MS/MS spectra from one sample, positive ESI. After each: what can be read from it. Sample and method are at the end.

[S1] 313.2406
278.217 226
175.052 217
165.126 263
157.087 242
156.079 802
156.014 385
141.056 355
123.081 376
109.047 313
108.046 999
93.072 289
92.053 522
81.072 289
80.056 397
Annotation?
Composition C18H33O4+; not identified further. A better scan would help confirm this. Much of the strong signal is not assigned to this ion. Elutes at 3.0 min.

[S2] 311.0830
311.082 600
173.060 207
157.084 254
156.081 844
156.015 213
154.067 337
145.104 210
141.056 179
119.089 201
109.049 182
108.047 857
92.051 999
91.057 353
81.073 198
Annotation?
Composition C12H15N4O4S+; not identified further. Confidence 1.00. Elutes at 3.0 min.
Annotated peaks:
m/z 311.082 C12H15N4O4S+ precursor
m/z 156.081 C11H10N+ (CH5N3O4S lost)
m/z 154.067 C11H8N+ (CH7N3O4S lost)
m/z 141.056 C7H9O3+ (C5H6N4OS lost)
m/z 108.047 C3H10NOS+
m/z 91.057 C4H11S+

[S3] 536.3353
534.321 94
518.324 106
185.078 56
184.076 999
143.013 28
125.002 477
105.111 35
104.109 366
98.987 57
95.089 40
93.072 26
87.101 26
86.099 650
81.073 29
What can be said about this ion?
Ion C26H51NO8P+, likely [M+H]+ of C26H50NO8P; structure open. Confidence 0.99. Elutes at 3.0 min.
Annotated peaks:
m/z 518.324 C26H49NO7P+ (H2O lost)
m/z 184.076 C12H10NO+

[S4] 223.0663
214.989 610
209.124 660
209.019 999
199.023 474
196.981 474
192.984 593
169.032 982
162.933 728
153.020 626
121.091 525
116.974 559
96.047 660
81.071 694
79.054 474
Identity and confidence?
Ion formula probably C9H19S3+. A better scan would help confirm this. Much of the strong signal is not assigned to this ion. Elutes at 3.1 min.

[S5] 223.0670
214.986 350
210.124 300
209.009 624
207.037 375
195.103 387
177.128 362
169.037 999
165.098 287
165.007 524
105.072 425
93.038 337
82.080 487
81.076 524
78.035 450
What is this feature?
Ion formula probably C9H19S3+. A better scan would help confirm this. Much of the strong signal is not assigned to this ion. Elutes at 3.1 min.

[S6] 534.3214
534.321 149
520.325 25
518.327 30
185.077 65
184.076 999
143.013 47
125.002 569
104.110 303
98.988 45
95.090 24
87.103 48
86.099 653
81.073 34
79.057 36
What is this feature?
Likely the lipid PC 18:2 (C26H48NO8P, [M+H]+). Confidence 0.70. Elutes at 3.1 min.
Annotated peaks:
m/z 534.321 C26H49NO8P+ precursor
m/z 184.076 C12H10NO+

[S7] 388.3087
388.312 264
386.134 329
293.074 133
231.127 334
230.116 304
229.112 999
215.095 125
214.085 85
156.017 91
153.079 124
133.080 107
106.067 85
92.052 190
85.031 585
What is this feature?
Ion formula probably C21H42NO5+. A better scan would help confirm this. Much of the strong signal is not assigned to this ion. Elutes at 3.1 min.

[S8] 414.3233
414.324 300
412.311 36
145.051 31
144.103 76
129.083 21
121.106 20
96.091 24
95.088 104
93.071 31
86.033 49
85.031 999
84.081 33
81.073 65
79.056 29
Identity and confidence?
Ion formula probably C23H44NO5+. A better scan would help confirm this. Much of the strong signal is not assigned to this ion. Elutes at 3.1 min.

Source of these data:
Species: Mus musculus
MS platform: maXis
Health: uninfected control
Material: heart tissue
Data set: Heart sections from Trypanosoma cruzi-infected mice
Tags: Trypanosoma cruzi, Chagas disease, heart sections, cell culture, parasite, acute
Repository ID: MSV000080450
